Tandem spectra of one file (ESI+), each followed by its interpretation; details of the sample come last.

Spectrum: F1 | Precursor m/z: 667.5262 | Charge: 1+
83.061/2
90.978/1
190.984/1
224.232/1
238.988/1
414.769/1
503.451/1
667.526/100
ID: Best ion formula, uncertain: C47H71S+. This scan alone may not settle the call. Eluted at 7.2 min.

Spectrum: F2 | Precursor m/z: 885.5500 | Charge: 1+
270.990/6
323.199/2
329.033/6
475.221/7 C35H27N2+
519.248/8 C30H35N2O6+
520.251/2
531.243/3
547.234/100 C33H31N4O4+
548.236/38
549.241/4
579.257/14
580.271/5 C36H38NO6+
591.273/6 C38H39O6+
605.243/10 C35H33N4O6+
606.246/16 C35H34N4O6+•
607.254/81 C35H35N4O6+
608.257/30
609.276/7
613.896/2
654.722/2
857.587/3
858.564/3
ID: Ion C55H73N4O6+, likely [M+H]+ of C55H72N4O6; structure open. Likely class: Tetrapyrroles and derivatives. Confidence 0.87. Eluted at 7.3 min.
Candidates for C55H72N4O6 [M+H]+, with the chance of each: C=CC1=C(C)C2=NC1=CC1=NC(=C(CC)C1=CO)C=c1[nH]c3c(c1C)C(=O)C(C(=O)OC)C=3C1=NC(=C2)C(C)C1CCC(=O)OCC=C(C)CCCC(C)CCCC(C)CCCC(C)C, p=30%; C=CC1=C(C)C2=NC1=CC1=NC(=CC3=NC4=C(C5=NC(=C2)C(C)C5CCC(=O)OCC=C(C)CCCC(C)CCCC(C)CCCC(C)C)C(O)(C(=O)OC)C(=O)C4=C3C)C(CC)=C1C, p=7%; C=CC1=C2C=C3N=C(C=c4[nH]c5c(c4C)C(=O)C(C(=O)OC)C=5C4=NC(=CC(=N2)C1=CO)C(C)C4CCC(=O)OCC=C(C)CCCC(C)CCCC(C)CCCC(C)C)C(CC)=C3C, p=4%; other, p=59%

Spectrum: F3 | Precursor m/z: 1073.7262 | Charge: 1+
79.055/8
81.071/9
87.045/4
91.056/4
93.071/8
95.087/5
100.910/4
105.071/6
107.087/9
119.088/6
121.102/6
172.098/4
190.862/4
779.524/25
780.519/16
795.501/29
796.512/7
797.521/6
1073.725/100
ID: Fragments with one fitting formula: 172.098 C8H14NO3+, 93.071 C7H9+, 81.071 C6H9+, 79.055 C6H7+. Eluted at 7.5 min.

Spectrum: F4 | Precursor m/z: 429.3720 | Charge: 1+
81.071/5
83.087/3
85.102/5 C6H13+
90.977/16
95.086/8 C7H11+
109.103/8
121.103/3
137.098/3
149.098/11
158.964/9
163.112/19 C11H15O+
165.091/100 C10H13O2+
166.094/12
175.112/7 C12H15O+
177.091/11 C11H13O2+
191.107/11 C12H15O2+
201.131/5
205.122/11 C13H17O2+
219.141/6
226.952/10
233.157/3
429.372/32 C29H49O2+ (precursor)
ID: Ion C29H49O2+, likely [M+H]+ of C29H48O2; structure open. Likely class: Prenol lipids. This scan alone may not settle the call. Confidence 0.72. Eluted at 7.5 min.
Candidates, with the chance of each: Cc1c(C)c2c(c(C)c1O)CCC(C)(C=CCC(C)CCCC(C)CCCC(C)C)O2 as [M+H]+, p=11%; Cc1c(C)c2c(c(C)c1O)CCC(C)(CCCC(C)CCCC(C)CCCC(C)(C)O)O2 as [M+H-H2O]+, p=6%; 13-hydroxy-alpha-tocopherol, Cc1c(C)c2c(c(C)c1O)CCC(C)(CCCC(C)CCCC(C)CCCC(C)CO)O2 as [M+H-H2O]+, p=3%; other, p=80%

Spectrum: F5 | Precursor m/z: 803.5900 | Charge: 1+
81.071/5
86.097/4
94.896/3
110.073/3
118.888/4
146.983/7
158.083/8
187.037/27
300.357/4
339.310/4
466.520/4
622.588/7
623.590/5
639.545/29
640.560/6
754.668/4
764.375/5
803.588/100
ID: Fragments with one fitting formula: 86.097 C5H12N+, 81.071 C6H9+. Eluted at 7.6 min.

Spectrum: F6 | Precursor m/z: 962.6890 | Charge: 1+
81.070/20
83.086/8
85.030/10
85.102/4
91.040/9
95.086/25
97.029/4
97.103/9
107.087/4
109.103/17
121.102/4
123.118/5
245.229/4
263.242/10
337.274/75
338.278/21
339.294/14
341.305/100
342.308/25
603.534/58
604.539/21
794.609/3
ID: Fragments with one fitting formula: 95.086 C7H11+, 83.086 C6H11+, 81.070 C6H9+. Eluted at 7.6 min.

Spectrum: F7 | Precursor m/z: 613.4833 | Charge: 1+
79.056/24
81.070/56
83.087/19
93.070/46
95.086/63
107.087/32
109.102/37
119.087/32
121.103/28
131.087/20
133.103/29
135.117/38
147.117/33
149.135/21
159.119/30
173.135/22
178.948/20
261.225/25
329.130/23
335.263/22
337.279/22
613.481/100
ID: Composition C39H65O5+; not identified further. This scan alone may not settle the call. Eluted at 7.8 min.

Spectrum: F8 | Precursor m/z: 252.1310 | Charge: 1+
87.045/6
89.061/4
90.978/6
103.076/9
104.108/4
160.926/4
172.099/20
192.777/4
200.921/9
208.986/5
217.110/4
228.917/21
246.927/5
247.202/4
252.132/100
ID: Fragments with one fitting formula: 104.108 C5H14NO+. Eluted at 8.6 min.

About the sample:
Source: Zea mays
Acquired on: Q-Exactive
Run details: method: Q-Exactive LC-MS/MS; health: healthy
Title: 3D-Maize I
Keywords: Maize, Metabolomics, LC-MS/MS
